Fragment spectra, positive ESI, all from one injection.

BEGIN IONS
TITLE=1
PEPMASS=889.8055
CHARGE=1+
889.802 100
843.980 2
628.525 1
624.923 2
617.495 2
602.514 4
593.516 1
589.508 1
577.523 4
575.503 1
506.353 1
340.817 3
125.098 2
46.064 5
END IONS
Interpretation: Tentative composition C56H106NO6+. The selected precursor is its M+1 isotope peak.

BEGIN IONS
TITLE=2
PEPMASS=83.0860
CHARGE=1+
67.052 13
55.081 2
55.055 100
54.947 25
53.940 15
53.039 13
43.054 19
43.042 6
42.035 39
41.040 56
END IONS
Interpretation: Tentative composition C6H11+. The call may need more than this one scan.

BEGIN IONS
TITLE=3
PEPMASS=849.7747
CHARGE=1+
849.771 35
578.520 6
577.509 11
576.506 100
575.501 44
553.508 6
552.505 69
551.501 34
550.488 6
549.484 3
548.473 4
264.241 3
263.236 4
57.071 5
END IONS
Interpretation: Ion formula C53H102NO6+; adduct and structure open. The selected precursor is its M+1 isotope peak.

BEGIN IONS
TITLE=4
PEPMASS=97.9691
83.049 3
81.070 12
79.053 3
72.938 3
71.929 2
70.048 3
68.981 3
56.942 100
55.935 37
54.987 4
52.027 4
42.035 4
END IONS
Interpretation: Likely inorganic or metal-containing ion. Estimated probability 0.80.

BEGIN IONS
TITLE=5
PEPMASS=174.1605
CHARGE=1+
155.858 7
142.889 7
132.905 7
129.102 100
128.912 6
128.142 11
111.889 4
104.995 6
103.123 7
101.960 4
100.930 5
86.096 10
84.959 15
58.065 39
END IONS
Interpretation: Tentative composition C8H20N3O+. The call may need more than this one scan. Estimated probability 0.84.
Peak formulas, by exact mass: 58.065 C3H8N+; 86.096 C5H12N+ (loss of C3H8N2O); 103.123 C5H15N2+ (loss of C3H5NO); 129.102 C6H13N2O+ (loss of C2H7N)
Ranked candidates for C8H19N3O [M+H]+: 0.14 1-[3-(dimethylamino)propyl]-3-ethylurea, CCNC(=O)NCCCN(C)C; 0.86 none of these

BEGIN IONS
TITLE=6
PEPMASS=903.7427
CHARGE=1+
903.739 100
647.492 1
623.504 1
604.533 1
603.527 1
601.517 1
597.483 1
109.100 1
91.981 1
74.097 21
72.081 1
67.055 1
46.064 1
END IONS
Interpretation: Fragments with one fitting formula: 74.097 C4H12N+, 72.081 C4H10N+, 46.064 C2H8N+. No formula scored well. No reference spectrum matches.

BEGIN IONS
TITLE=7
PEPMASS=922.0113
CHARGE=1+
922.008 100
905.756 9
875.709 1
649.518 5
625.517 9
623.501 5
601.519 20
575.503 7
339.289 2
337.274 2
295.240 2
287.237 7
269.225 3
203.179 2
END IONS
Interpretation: No formula scored well. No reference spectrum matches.

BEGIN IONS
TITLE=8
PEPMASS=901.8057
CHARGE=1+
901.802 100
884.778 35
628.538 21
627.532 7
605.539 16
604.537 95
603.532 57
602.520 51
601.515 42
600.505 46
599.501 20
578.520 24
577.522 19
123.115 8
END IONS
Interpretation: Mass differences fit NH3 to 884.778. No formula scored well. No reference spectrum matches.

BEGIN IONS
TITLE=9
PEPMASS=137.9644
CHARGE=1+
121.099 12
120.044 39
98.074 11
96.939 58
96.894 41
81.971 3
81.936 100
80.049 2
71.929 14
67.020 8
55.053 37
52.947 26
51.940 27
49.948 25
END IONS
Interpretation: Likely inorganic or metal-containing ion. Estimated probability 0.65.

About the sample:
Organism: Homo sapiens
MS platform: 6545 Q-TOF LC/MS
Dose: 30 uL injection
Title: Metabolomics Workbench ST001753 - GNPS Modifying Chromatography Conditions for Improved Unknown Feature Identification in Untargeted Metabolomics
Keywords: GNPS
MassIVE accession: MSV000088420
